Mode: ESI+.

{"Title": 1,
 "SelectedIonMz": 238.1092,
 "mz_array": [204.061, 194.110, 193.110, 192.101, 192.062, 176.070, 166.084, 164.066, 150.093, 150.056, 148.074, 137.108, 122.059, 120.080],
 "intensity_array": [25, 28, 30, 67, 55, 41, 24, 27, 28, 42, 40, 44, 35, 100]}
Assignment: Fragments with one fitting formula: 137.108 C8H13N2+. No formula scored well. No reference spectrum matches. Retention time: 0.8 min.

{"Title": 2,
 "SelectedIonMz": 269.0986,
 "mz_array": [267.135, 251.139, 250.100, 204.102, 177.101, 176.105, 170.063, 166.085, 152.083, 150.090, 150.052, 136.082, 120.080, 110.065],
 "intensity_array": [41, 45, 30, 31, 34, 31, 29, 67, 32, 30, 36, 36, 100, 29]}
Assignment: Fragments with one fitting formula: 120.080 C8H10N+. No formula scored well. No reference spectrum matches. Retention time: 0.9 min.

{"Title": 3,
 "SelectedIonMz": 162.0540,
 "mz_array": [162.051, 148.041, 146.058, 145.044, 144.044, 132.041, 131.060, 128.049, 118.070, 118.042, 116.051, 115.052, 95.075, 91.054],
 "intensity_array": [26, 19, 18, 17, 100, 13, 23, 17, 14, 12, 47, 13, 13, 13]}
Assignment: The ion is C9H8NO2+. May be an in-source fragment. Retention time: 0.9 min.

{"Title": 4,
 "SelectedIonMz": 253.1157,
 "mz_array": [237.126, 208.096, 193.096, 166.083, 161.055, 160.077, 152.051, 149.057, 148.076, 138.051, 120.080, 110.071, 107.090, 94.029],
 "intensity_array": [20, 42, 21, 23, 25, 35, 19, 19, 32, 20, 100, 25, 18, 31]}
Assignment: Best ion formula, uncertain: C12H17N2O4+. This scan alone may not settle the call. Retention time: 1.0 min.

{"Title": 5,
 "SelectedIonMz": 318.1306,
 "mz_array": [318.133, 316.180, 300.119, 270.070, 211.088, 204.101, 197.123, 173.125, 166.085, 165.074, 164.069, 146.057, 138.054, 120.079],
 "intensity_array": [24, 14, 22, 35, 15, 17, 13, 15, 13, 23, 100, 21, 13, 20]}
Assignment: Losses from the precursor: H2O to 300.119. Candidate ion formulas, none certain: C13H24N3O2S2+, score 0.14. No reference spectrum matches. Retention time: 1.0 min.

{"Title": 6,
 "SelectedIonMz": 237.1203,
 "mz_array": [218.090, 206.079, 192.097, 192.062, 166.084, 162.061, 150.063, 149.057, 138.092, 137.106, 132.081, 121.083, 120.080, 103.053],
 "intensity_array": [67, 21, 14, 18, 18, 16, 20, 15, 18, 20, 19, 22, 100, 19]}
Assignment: Losses from the precursor: CH5N to 206.079, C2H7N to 192.062. Fragments with one fitting formula: 138.092 C8H12NO+. No formula scored well. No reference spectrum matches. Retention time: 1.0 min.

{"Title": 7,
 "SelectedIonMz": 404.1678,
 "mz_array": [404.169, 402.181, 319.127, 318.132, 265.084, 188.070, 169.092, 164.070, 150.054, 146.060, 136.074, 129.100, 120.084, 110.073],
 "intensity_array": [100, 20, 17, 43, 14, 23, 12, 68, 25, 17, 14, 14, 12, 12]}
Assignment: No formula scored well. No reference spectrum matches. Retention time: 1.1 min.

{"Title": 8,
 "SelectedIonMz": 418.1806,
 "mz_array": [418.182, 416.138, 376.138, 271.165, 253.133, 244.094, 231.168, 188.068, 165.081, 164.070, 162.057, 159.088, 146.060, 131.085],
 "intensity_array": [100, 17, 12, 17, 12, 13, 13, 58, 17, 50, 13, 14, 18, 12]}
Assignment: Fragments with one fitting formula: 131.085 C10H11+. No formula scored well. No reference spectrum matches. Retention time: 1.1 min.

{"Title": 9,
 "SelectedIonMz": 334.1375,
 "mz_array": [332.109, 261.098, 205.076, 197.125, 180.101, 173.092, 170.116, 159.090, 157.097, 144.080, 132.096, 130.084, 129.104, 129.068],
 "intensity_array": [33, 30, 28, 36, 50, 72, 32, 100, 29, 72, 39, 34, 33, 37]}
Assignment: No formula scored well. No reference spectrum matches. Retention time: 1.2 min.

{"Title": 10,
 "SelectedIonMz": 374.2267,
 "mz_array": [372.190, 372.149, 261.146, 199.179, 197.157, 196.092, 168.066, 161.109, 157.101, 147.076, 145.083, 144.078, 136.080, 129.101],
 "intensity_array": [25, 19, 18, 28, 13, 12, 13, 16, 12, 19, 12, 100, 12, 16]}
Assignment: Fragments with one fitting formula: 157.101 C12H13+. No formula scored well. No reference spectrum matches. Retention time: 1.3 min.

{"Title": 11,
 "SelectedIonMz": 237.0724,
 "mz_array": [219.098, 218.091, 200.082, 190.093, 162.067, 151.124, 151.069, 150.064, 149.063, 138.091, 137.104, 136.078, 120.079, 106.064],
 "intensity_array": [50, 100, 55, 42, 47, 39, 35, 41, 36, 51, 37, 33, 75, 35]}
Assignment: No formula scored well. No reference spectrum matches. Retention time: 1.4 min.

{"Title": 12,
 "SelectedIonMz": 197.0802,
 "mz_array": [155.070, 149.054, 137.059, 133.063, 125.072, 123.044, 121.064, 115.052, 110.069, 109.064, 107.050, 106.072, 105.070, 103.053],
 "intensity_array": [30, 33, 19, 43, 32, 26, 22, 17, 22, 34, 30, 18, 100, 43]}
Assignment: The ion is C10H13O4+. Much of the strong signal is not assigned to this ion. Retention time: 1.5 min.

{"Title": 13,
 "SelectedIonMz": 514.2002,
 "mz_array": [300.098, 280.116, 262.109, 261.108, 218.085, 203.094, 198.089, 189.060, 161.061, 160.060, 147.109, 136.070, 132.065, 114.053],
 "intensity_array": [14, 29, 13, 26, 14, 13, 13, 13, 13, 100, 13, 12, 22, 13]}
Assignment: Best ion formula, uncertain: C22H32N3O11+. Retention time: 1.6 min.
Structure candidates for C22H31N3O11 [M+H]+, most likely first: O=C(O)CN(CCN(CC(=O)O)CC(=O)O)CCN(CC(=O)O)C(COCc1ccccc1)C(=O)O (0.46); none of these (0.54)
Peak assignments: 132.065 C5H10NO3+; 136.070 C3H10N3O3+; 160.060 C6H10NO4+; 261.108 C10H17N2O6+; 280.116 C14H18NO5+

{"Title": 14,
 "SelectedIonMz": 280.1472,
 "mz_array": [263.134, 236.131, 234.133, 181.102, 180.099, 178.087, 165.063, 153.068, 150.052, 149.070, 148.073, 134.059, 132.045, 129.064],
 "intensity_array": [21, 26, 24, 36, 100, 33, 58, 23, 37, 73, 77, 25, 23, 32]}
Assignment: No formula scored well. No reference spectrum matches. Retention time: 2.6 min.

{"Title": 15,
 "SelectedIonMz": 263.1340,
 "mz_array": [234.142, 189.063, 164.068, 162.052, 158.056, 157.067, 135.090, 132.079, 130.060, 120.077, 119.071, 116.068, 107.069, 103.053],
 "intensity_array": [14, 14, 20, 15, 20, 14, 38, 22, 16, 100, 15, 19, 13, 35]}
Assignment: Fragments with one fitting formula: 107.069 C4H11O3+. Candidate ion formulas, none certain: C9H19N4O5+, score 0.14. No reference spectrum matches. Retention time: 2.6 min.

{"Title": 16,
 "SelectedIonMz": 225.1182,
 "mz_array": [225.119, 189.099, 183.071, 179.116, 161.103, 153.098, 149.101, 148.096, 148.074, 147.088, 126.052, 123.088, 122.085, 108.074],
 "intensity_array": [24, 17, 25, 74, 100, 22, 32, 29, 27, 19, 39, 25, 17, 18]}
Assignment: Losses from the precursor: C3H6 to 183.071. No formula scored well. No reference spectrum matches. Retention time: 2.7 min.

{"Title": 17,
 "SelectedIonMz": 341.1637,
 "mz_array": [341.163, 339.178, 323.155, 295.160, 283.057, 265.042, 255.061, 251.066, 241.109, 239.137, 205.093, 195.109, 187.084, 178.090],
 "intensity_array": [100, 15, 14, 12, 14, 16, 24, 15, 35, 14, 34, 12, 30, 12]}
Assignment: Candidate ion formulas, none certain: C15H25N4O3S+, score 0.11. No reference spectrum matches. Retention time: 2.7 min.

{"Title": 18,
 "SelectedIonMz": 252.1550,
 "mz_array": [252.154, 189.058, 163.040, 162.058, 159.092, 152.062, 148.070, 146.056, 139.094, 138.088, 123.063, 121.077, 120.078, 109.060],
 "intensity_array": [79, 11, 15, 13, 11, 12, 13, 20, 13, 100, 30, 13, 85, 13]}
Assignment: Candidate ion formulas, none certain: C9H22N3O5+, score 0.09. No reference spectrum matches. Retention time: 2.7 min.

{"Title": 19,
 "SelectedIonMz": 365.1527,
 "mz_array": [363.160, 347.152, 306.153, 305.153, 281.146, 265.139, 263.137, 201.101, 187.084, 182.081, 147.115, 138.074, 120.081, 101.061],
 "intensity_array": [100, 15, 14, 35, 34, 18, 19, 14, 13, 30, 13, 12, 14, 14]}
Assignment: Fragments with one fitting formula: 120.081 C8H10N+, 101.061 C5H9O2+. No formula scored well. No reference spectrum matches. Retention time: 2.8 min.

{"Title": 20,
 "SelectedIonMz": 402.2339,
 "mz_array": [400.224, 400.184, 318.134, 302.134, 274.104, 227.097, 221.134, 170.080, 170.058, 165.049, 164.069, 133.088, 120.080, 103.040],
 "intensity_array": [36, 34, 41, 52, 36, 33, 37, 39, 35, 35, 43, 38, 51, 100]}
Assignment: Fragments with one fitting formula: 120.080 C8H10N+. No formula scored well. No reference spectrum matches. Retention time: 3.3 min.

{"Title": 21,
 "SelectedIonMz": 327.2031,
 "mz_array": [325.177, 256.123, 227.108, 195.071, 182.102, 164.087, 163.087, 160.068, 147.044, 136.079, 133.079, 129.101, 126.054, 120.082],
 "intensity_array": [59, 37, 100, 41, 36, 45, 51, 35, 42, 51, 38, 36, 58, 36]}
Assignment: Fragments with one fitting formula: 120.082 C8H10N+. No formula scored well. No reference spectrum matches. Retention time: 3.5 min.

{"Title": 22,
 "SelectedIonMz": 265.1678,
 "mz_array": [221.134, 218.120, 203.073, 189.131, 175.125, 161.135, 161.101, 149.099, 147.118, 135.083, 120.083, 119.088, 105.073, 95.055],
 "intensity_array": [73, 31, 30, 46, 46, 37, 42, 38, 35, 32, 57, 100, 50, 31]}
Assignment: No formula scored well. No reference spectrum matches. Retention time: 3.7 min.

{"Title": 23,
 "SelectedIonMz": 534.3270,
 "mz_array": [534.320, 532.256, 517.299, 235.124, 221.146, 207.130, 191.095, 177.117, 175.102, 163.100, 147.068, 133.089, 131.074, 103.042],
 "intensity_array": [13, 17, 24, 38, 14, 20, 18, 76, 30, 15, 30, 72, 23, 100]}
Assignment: Losses from the precursor: NH3 to 517.299. No formula scored well. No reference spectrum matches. Retention time: 3.8 min.

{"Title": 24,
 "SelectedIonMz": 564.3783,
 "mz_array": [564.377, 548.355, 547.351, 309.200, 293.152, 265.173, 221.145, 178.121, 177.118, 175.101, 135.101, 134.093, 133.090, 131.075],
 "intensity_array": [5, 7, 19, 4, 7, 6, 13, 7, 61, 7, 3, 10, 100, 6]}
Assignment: Best ion formula, uncertain: C28H54NO10+. The call may need more than this one scan. Much of the strong signal is not assigned to this ion. Retention time: 3.9 min.

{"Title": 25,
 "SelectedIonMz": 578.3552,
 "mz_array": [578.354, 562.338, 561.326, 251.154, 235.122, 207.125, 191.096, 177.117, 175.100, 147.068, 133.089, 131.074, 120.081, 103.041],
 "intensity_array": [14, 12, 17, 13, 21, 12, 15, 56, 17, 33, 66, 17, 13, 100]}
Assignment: Losses from the precursor: NH3 to 561.326. Fragments with one fitting formula: 120.081 C8H10N+. No formula scored well. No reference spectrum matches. Retention time: 4.0 min.

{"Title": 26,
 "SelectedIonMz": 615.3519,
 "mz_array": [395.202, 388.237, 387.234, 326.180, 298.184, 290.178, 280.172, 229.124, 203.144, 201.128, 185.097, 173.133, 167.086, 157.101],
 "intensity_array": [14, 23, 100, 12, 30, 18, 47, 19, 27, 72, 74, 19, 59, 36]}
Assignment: Fragments with one fitting formula: 173.133 C13H17+, 157.101 C12H13+. No formula scored well. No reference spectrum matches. Retention time: 4.0 min.

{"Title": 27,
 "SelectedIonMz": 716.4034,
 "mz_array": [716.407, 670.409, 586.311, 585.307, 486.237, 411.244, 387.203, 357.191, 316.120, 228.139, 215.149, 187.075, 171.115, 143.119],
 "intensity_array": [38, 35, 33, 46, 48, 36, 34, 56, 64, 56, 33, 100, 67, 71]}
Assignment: No formula scored well. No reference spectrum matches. Retention time: 4.1 min.

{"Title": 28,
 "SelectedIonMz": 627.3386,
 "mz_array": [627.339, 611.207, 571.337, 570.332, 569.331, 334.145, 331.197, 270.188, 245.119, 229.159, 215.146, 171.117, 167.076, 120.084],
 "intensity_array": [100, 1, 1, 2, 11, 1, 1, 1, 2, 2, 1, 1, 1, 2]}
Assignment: Fragments with one fitting formula: 171.117 C13H15+. No formula scored well. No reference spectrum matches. Retention time: 4.1 min.

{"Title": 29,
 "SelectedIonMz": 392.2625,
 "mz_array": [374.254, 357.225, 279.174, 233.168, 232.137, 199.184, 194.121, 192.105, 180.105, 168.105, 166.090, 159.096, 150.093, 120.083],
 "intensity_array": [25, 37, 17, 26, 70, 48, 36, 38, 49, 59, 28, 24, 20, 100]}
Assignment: Losses from the precursor: H2O + NH3 to 357.225. No formula scored well. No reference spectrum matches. Retention time: 4.5 min.

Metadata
Organisms in the study include: Homo sapiens, Rattus norvegicus
Instrument: maXis
Preparation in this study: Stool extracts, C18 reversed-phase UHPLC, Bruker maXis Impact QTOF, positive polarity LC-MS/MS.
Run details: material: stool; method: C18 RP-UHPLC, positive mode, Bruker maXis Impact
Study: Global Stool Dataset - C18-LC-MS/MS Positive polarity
